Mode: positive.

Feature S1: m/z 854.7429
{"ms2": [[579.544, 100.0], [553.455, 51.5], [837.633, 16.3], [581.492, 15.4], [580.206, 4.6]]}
Composition C51H100NO8+; not identified further. A better scan would help confirm this. Observed at 63.9 min.

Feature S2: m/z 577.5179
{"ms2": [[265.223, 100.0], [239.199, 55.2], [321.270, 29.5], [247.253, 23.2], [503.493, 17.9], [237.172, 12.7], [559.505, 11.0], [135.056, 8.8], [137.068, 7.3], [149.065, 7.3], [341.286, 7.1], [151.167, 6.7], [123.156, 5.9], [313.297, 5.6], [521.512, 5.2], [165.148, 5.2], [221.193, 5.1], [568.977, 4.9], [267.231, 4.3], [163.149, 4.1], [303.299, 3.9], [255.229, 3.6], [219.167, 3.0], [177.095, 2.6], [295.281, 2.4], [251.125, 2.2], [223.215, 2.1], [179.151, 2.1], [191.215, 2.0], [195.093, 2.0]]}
Composition C37H69O4+; not identified further. A better scan would help confirm this. Observed at 64.0 min.

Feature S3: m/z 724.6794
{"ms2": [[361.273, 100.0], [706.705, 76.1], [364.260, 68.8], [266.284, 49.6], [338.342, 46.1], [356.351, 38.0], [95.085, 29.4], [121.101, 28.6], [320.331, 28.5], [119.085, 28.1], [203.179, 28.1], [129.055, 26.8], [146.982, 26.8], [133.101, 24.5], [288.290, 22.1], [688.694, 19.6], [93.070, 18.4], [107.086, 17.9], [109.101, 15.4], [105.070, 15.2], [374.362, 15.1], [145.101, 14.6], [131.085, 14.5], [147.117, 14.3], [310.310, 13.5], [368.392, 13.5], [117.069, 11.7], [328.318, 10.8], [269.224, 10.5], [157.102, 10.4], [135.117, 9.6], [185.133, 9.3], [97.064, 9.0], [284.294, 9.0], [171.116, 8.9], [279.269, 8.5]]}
Fragments with one fitting formula: 171.116 C13H15+, 147.117 C11H15+, 145.101 C11H13+, 135.117 C10H15+, 133.101 C10H13+, 131.085 C10H11+, 129.055 C6H9O3+, 121.101 C9H13+, 119.085 C9H11+, 117.069 C9H9+, 109.101 C8H13+, 107.086 C8H11+, 105.070 C8H9+, 95.085 C7H11+, 93.070 C7H9+. No formula scored well. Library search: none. Observed at 64.2 min.

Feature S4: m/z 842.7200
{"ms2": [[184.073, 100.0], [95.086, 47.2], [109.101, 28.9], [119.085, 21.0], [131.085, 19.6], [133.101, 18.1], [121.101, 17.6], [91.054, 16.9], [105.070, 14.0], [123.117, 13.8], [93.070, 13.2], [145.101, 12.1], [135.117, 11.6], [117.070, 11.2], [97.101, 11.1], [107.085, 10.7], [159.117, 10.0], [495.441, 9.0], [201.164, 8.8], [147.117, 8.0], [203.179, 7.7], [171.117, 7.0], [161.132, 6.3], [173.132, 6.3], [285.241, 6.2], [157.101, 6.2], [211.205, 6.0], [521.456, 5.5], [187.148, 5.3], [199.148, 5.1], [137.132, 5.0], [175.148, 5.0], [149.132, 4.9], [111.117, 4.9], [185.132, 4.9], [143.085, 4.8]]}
Fragments with one fitting formula: 173.132 C13H17+, 171.117 C13H15+, 161.132 C12H17+, 159.117 C12H15+, 157.101 C12H13+, 147.117 C11H15+, 145.101 C11H13+, 137.132 C10H17+, 135.117 C10H15+, 133.101 C10H13+, 131.085 C10H11+, 123.117 C9H15+, 121.101 C9H13+, 119.085 C9H11+, 117.070 C9H9+, 109.101 C8H13+, 107.085 C8H11+, 105.070 C8H9+, 97.101 C7H13+, 95.086 C7H11+, 93.070 C7H9+, 91.054 C7H7+. Often a marker: 91.054 (benzyl or tropylium); isomers are possible. No formula scored well. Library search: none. Observed at 64.2 min.

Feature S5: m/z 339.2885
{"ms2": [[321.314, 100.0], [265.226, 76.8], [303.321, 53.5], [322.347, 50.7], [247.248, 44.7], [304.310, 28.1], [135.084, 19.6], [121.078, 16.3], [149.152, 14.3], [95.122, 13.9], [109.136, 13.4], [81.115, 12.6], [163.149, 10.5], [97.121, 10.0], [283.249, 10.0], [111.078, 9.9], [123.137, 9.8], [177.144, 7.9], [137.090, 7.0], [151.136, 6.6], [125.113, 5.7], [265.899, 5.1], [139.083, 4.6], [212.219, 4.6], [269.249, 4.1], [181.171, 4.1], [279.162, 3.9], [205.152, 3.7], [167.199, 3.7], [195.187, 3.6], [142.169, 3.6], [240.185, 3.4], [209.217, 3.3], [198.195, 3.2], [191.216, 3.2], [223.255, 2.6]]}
Composition C21H39O3+; not identified further. A better scan would help confirm this. Much of the strong signal is not assigned to this ion. Observed at 64.2 min.

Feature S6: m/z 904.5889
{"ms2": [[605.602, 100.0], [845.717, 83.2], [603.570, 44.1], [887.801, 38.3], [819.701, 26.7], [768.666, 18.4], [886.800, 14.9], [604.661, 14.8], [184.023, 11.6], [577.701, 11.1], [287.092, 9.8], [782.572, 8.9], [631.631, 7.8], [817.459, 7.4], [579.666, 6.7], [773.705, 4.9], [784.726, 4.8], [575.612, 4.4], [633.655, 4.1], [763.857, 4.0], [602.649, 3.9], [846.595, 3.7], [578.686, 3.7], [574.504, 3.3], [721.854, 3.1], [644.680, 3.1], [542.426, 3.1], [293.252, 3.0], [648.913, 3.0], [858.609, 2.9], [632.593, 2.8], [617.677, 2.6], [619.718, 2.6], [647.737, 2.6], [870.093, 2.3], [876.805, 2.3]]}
Tentatively the lipid PI 38:4 (C47H83O13P, [M+NH4]+). Observed at 64.3 min.

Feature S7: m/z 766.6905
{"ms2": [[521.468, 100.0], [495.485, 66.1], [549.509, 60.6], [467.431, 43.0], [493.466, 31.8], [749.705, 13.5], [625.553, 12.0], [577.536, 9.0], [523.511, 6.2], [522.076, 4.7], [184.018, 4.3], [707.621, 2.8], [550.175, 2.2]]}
Composition C47H92NO6+; not identified further. A better scan would help confirm this. Observed at 64.3 min.

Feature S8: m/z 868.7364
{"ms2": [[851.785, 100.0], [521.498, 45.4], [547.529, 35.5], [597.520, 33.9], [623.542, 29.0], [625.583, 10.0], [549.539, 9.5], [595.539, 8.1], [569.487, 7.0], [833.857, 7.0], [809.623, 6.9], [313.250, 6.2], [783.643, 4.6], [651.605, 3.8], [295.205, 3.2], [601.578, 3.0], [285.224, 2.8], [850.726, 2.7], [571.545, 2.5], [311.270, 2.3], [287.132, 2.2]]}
Ion formula probably C55H98NO6+. Observed at 64.4 min.

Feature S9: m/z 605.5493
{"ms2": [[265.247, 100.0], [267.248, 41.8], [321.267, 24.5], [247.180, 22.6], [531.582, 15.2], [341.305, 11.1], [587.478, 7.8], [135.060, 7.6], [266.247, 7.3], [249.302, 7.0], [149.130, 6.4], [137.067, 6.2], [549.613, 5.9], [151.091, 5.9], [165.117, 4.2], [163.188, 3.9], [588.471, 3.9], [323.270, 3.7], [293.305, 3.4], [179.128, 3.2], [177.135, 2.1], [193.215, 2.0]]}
Ion formula probably C39H73O4+. Much of the strong signal is not assigned to this ion. Observed at 64.6 min.

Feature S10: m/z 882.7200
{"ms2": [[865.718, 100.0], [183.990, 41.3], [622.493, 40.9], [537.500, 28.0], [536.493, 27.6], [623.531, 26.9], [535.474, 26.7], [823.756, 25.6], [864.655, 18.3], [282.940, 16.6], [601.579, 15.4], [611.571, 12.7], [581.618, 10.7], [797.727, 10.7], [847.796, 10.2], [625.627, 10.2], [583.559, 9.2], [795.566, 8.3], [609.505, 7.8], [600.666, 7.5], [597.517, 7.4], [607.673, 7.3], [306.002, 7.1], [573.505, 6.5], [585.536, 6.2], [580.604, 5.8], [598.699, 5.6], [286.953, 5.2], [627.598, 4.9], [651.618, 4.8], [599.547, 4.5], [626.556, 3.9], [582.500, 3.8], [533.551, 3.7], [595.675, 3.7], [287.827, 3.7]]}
Ion formula probably C52H99NO7P+. The selected precursor is its M+2 isotope peak. Observed at 64.6 min.

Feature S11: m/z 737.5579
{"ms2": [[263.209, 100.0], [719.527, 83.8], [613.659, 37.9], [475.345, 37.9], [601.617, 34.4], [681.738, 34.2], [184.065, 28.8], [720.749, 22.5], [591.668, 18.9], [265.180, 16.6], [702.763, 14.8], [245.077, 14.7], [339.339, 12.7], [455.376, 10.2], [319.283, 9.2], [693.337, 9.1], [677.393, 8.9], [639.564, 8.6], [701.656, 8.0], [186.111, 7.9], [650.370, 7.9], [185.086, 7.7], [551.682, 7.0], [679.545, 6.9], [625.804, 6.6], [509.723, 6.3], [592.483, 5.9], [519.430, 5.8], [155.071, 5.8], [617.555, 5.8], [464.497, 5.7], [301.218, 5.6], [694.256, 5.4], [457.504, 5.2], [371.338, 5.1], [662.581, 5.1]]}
Ion formula probably C42H78N2O6P+. A better scan would help confirm this. Observed at 64.7 min.

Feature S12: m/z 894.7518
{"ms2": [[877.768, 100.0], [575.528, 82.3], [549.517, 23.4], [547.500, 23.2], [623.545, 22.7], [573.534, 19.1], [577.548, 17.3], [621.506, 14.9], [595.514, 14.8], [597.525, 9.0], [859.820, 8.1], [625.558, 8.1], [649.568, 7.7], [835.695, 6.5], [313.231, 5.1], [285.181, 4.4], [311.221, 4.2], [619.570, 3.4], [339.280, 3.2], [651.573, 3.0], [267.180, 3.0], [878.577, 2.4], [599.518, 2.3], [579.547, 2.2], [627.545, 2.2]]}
Ion formula probably C57H100NO6+. Observed at 64.8 min.

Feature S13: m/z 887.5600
{"ms2": [[627.572, 100.0, "C42H75O3+"], [282.964, 59.6], [605.662, 30.5], [869.811, 6.8], [645.668, 6.0], [184.057, 4.7], [341.325, 4.7], [603.389, 4.3], [869.067, 3.3]]}
Ion C45H85NaO13P+, likely [M+Na]+ of C45H85O13P; structure open. Likely class: Glycerophospholipids. A better scan would help confirm this. (p = 0.93). Observed at 64.9 min.

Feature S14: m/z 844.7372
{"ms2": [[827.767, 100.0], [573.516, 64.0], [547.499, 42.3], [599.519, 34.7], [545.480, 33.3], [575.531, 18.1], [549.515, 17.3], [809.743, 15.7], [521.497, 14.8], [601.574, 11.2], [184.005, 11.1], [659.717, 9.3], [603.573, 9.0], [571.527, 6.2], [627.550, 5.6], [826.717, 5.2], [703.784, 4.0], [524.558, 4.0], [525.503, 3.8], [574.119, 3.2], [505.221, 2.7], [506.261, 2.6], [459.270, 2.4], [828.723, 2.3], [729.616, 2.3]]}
Ion formula probably C53H98NO6+. Observed at 64.9 min.

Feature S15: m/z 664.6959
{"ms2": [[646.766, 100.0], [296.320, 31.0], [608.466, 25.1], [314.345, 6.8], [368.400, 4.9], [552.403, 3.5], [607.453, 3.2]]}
Composition C44H90NO2+; not identified further. A better scan would help confirm this. Much of the strong signal is not assigned to this ion. Observed at 65.0 min.

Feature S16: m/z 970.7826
{"ms2": [[625.536, 100.0, "C45H69O+"], [953.818, 41.2], [649.546, 16.0], [623.537, 15.1, "C42H71O3+"], [697.552, 13.1, "C48H73O3+"], [339.263, 5.4], [313.230, 4.9], [627.556, 4.8, "C38H75O6+"], [671.539, 3.5], [311.202, 3.3], [935.799, 2.7], [293.192, 2.3]]}
Ion formula probably C63H104NO6+. Observed at 65.0 min.

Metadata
Organism: Homo sapiens
Instrument: LTQ Orbitrap Velos
Preparation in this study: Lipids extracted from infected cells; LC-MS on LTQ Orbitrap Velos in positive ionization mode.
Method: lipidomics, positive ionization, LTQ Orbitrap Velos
Dose: MOI 5
Strain: 2B4
Time: 0 h post-infection
Treatment: icSARS-CoV delta ORF6 mutant infection
Material: cells
Title: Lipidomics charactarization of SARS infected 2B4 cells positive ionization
Keywords: proteomics
